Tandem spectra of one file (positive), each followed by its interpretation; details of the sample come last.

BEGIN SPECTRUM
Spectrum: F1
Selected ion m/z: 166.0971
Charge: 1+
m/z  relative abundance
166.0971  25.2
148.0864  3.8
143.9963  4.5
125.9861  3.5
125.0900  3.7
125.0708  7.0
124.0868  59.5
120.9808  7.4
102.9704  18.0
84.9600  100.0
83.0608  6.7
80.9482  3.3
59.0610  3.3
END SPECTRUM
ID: Ion C8H12N3O+, likely [M+H]+ of C8H11N3O; structure open. Much of the strong signal is not assigned to this ion. Retention 367 s.

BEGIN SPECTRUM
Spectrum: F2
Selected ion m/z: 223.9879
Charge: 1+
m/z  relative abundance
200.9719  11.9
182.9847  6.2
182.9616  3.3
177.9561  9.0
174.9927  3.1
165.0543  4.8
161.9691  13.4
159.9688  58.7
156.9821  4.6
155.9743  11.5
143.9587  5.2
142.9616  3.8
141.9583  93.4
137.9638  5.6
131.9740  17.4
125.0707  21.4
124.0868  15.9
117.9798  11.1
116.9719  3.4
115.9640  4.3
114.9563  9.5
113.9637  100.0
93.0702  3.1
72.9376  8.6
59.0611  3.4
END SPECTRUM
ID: Reads as inorganic or metal-containing ion. Confidence 0.80. Retention 367 s.

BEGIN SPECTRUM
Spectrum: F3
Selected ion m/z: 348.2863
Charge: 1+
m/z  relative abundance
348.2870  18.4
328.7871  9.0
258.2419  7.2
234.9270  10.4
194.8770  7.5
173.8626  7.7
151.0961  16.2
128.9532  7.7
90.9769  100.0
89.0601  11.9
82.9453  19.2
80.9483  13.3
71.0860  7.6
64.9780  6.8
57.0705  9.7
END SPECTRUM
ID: Composition C20H39NNaO2+; not identified further. This ion alone may not settle the call. Much of the strong signal is not assigned to this ion. Retention 369 s.

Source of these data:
Organism or sample type: Homo sapiens
MS platform: Q Exactive
This injection: material: blood plasma
Dataset: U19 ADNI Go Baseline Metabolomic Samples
Tags: plasma
Repository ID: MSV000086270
